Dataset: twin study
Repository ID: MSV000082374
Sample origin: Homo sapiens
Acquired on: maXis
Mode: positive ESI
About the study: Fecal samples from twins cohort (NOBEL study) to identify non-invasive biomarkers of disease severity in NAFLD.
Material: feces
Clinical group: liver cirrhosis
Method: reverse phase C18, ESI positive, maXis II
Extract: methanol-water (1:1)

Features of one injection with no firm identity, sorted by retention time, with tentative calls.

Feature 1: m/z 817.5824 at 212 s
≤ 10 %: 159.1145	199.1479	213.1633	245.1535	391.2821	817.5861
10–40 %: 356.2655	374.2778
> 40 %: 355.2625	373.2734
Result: Composition C48H81O10+; not identified further.

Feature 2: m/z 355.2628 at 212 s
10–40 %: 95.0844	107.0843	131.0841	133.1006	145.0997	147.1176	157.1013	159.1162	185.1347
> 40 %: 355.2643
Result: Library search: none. No formula scored well. Small ions: 159.1162 C12H15+, 133.1006 C10H13+.

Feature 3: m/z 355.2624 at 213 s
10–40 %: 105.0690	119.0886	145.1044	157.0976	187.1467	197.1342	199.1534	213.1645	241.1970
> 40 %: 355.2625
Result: Ion formula probably C24H35O2+.

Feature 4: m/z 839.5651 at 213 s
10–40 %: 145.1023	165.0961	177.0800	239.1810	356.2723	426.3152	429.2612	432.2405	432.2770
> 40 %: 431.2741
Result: Composition C48H80NaO10+; not identified further. This scan alone may not settle the call.

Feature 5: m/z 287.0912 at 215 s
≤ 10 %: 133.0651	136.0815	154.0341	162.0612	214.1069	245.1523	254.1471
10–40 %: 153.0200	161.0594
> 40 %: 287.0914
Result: Composition C16H15O5+; not identified further.

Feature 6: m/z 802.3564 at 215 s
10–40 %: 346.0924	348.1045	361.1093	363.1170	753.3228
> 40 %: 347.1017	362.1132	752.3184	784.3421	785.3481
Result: Ion formula probably C43H52N3O12+. This scan alone may not settle the call.
Peak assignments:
- m/z 346.0924 C20H14N2O4+•
- m/z 347.1017 C20H15N2O4+
- m/z 348.1045 C14H20O10+•
- m/z 362.1132 C22H18O5+•
- m/z 784.3421 C43H50N3O11+ (H2O lost)
- m/z 785.3481 C43H51N3O11+•
Chance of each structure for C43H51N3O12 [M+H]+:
- COC1C=COC2(C)Oc3c(C)c(O)c4c(O)c(c5c(nc6cc(C)ccn65)c4c3C2=O)NC(=O)C(CO)=CC=CC(C)C(O)C(C)C(O)C(C)C(OC(C)=O)C1C: 19%
- COC1C=COC2(C)Oc3c(C)c(O)c4c(O)c(c5c(nc6cc(C)ccn65)c4c3C2=O)NC(=O)C(C)=CC=CC(C)C(O)C(CO)C(O)C(C)C(OC(C)=O)C1C: 4%
- COC1C=COC2(C)Oc3c(C)c(O)c4c(O)c(c5c(nc6cc(C)ccn65)c4c3C2=O)NC(=O)C(C)=CC=CC(CO)C(O)C(C)C(O)C(C)C(OC(C)=O)C1C: 4%
- COC1C=COC2(C)Oc3c(C)c(O)c4c(O)c(c5c(nc6cc(C)ccn65)c4c3C2=O)NC(=O)C(C)=CC=CC(C)C(O)C(C)(O)C(O)C(C)C(OC(C)=O)C1C: 3%
- COC1C=COC2(C)Oc3c(C)c(O)c4c(O)c(c5c(nc6cc(C)ccn65)c4c3C2=O)NC(=O)C2(C)OC2C=CC(C)C(O)C(C)C(O)C(C)C(OC(C)=O)C1C: 3%
- none of these: 67%

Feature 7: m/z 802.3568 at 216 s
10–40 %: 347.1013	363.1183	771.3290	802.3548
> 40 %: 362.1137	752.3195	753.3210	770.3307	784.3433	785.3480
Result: Ion formula probably C43H52N3O12+. This scan alone may not settle the call.

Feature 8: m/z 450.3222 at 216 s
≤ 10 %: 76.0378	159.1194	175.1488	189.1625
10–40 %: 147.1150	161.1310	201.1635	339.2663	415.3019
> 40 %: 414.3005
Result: Composition C26H44NO5+; not identified further. This scan alone may not settle the call.

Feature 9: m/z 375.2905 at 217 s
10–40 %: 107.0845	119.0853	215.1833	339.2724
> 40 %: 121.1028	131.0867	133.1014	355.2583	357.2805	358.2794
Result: Composition C24H39O3+; not identified further. This scan alone may not settle the call. Much of the strong signal is not assigned to this ion.

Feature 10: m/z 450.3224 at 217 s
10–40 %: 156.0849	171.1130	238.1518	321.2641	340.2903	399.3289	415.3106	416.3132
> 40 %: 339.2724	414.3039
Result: Composition C26H44NO5+; not identified further. This scan alone may not settle the call. Much of the strong signal is not assigned to this ion.

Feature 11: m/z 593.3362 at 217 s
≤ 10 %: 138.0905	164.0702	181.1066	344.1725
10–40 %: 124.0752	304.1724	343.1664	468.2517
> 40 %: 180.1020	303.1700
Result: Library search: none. No formula scored well. Small ions: 138.0905 C8H12NO+, 124.0752 C7H10NO+.

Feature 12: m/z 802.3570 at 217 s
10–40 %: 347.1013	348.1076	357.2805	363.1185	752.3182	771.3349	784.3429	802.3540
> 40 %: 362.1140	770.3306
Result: Ion formula probably C43H52N3O12+. This scan alone may not settle the call.
Peak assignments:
- m/z 347.1013 C20H15N2O4+
- m/z 348.1076 C20H16N2O4+•
- m/z 771.3349 C42H49N3O11+•
- m/z 784.3429 C43H50N3O11+ (H2O lost)
- m/z 802.3540 precursor
Chance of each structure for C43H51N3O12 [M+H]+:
- COC1C=COC2(C)Oc3c(C)c(O)c4c(O)c(c5c(nc6cc(C)ccn65)c4c3C2=O)NC(=O)C(CO)=CC=CC(C)C(O)C(C)C(O)C(C)C(OC(C)=O)C1C: 13%
- COC1C=COC2(C)Oc3c(C)c(O)c4c(O)c(c5c(nc6cc(C)ccn65)c4c3C2=O)NC(=O)C(C)=CC=CC(C)C(O)C(CO)C(O)C(C)C(OC(C)=O)C1C: 3%
- COC1C=COC2(C)Oc3c(C)c(O)c4c(O)c(c5c(nc6cc(C)ccn65)c4c3C2=O)NC(=O)C(C)=CC=CC(CO)C(O)C(C)C(O)C(C)C(OC(C)=O)C1C: 3%
- none of these: 81%

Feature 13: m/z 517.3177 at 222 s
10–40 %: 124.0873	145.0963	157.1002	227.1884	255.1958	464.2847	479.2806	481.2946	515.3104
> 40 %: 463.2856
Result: Ion formula probably C27H49O7S+. This scan alone may not settle the call.

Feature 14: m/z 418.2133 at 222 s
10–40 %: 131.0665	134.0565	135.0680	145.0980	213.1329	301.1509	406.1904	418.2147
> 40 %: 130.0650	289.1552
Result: Ion formula probably C25H28N3O3+. This scan alone may not settle the call.
Peak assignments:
- m/z 130.0650 C9H8N+
- m/z 135.0680 C8H9NO+•
- m/z 289.1552 C19H19N3+•
- m/z 418.2147 precursor
Chance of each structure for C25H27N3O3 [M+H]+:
- OC1CCC(Cc2cc(-c3ccccc3)on2)OC1CNCc1c[nH]c2ccccc12: 25%
- none of these: 75%

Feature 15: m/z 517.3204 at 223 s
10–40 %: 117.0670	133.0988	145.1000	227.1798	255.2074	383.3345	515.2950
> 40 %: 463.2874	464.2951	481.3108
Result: Ion formula probably C27H49O7S+.

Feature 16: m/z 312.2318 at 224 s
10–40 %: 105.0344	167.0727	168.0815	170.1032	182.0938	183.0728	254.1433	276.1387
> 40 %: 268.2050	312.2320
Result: Ion formula probably C21H30NO+.

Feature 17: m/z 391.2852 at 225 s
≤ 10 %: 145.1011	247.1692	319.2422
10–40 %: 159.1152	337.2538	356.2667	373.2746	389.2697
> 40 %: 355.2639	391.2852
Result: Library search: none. No formula scored well. Neutral losses: 2 H2O to 355.2639. Small ions: 145.1011 C11H13+.

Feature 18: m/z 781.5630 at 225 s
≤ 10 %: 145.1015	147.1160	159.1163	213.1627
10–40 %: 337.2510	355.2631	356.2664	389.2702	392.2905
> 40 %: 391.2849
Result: Composition C48H77O8+; not identified further.

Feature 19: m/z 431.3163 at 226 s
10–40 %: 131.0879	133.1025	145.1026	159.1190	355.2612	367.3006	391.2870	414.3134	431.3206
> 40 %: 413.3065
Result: Ion formula probably C27H43O4+. This scan alone may not settle the call.

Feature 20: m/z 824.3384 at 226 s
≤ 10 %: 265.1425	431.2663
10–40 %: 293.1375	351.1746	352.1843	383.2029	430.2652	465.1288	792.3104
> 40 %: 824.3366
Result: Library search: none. No formula scored well. Neutral losses: CH4O to 792.3104.

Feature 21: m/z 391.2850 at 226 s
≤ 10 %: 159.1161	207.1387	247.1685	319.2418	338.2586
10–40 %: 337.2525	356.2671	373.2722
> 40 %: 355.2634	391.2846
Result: Composition C24H39O4+; not identified further.

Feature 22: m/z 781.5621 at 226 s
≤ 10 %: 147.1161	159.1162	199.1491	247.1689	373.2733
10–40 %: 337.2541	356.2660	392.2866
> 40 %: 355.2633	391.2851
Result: Composition C48H77O8+; not identified further. This scan alone may not settle the call.

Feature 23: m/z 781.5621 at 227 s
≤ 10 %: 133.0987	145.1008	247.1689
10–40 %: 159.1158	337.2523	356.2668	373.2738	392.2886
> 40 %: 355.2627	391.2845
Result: Composition C48H77O8+; not identified further.

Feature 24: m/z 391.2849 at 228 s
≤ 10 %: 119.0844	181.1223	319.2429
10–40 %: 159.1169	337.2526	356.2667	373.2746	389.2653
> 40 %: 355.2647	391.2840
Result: Composition C24H39O4+; not identified further. This scan alone may not settle the call.

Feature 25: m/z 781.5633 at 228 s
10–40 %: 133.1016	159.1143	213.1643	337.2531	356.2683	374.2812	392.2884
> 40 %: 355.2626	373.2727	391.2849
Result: Composition C48H77O8+; not identified further.

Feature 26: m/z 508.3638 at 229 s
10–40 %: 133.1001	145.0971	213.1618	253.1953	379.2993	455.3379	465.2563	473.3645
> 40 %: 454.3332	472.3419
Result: Ion formula probably C29H50NO6+.

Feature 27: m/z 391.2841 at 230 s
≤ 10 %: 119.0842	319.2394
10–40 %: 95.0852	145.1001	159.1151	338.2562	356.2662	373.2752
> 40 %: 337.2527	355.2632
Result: Composition C24H39O4+; not identified further. This scan alone may not settle the call.

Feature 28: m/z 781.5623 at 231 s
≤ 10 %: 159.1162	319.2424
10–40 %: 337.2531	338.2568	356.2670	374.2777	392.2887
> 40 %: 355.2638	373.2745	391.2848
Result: Composition C48H77O8+; not identified further. This scan alone may not settle the call.

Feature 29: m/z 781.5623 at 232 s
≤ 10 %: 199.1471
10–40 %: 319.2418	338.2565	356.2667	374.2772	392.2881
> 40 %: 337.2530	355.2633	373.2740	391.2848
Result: Composition C48H77O8+; not identified further. This scan alone may not settle the call.

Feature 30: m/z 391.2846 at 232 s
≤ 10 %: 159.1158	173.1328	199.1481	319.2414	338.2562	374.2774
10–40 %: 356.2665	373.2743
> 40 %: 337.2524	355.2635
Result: Composition C24H39O4+; not identified further. This scan alone may not settle the call.

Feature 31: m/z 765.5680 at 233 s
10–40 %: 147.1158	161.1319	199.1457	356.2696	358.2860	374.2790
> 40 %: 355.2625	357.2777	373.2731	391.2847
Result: C48H77O7+; most likely C48H76O7 as [M+H]+. No structure assigned.
Peak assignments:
- m/z 147.1158 C11H15+
- m/z 161.1319 C12H17+
- m/z 355.2625 C24H35O2+
- m/z 356.2696 C24H36O2+•
- m/z 357.2777 C24H37O2+
- m/z 358.2860 C24H38O2+•
- m/z 373.2731 C24H37O3+
Chance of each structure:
- CC(CCC(=O)OC1CCC2(C)C(C1)CC(O)C1C2CCC2(C)C(C(C)CCC(=O)O)CCC12)C1CCC2C3C(=O)CC4CC(O)CCC4(C)C3CCC12C as [M+H]+: 26%
- CC(CCC(=O)O)C1CCC2C3C(O)CC4CC(OC(=O)CCC(C)C5CCC6C7C(O)CC8CC(O)CCC8(C)C7CC(O)C56C)CCC4(C)C3CCC12C as [M+H-H2O]+: 9%
- CC(CCC(=O)OC1CCC2(C)C(CCC3C2CC(O)C2(C)C(C(C)CCC(=O)O)CCC32)C1)C1CCC2C3CCC4CC(O)CCC4(C)C3CC(=O)C12C as [M+H]+: 4%
- CC(CCC(=O)O)C1CCC2C3C(O)CC4CC(OC(=O)CCC(C)C5CCC6C7CCC8CC(O)CCC8(C)C7CC(=O)C56C)CCC4(C)C3CCC12C as [M+H]+ (in silico): 3%
- none of these: 58%

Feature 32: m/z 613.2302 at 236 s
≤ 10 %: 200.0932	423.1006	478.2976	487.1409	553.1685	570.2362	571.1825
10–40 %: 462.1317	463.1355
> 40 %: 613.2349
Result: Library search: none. No formula scored well. Neutral losses: C3H6 to 571.1825.

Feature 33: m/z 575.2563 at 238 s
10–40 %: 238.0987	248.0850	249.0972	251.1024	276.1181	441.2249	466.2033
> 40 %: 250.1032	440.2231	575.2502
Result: Tentatively ortho-Hydroxyatorvastatin, CC(C)c1c(C(=O)Nc2ccccc2O)c(-c2ccccc2)c(-c2ccc(F)cc2)n1CCC(O)CC(O)CC(=O)O or a related isomer (C33H35FN2O6, [M+H]+). This scan alone may not settle the call.
Peak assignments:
- m/z 238.0987 C13H15FO3+•
- m/z 248.0850 C17H11FN+
- m/z 466.2033 C30H27FN2O2+•
- m/z 575.2502 precursor
Chance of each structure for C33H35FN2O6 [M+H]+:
- ortho-Hydroxyatorvastatin, CC(C)c1c(C(=O)Nc2ccccc2O)c(-c2ccccc2)c(-c2ccc(F)cc2)n1CCC(O)CC(O)CC(=O)O: 24%
- para-Hydroxyatorvastatin, CC(C)c1c(C(=O)Nc2ccc(O)cc2)c(-c2ccccc2)c(-c2ccc(F)cc2)n1CCC(O)CC(O)CC(=O)O: 23%
- CC(C)c1c(C(=O)Nc2cccc(O)c2)c(-c2ccccc2)c(-c2ccc(F)cc2)n1CCC(O)CC(O)CC(=O)O: 3%
- none of these: 50%

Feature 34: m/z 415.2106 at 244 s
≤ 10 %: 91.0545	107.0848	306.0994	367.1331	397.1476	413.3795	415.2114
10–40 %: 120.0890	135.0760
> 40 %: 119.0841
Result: C24H31O6+; most likely C24H30O6 as [M+H]+. No structure assigned.
Peak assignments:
- m/z 91.0545 C7H7+
- m/z 107.0848 C8H11+
- m/z 119.0841 C9H11+
- m/z 415.2114 precursor
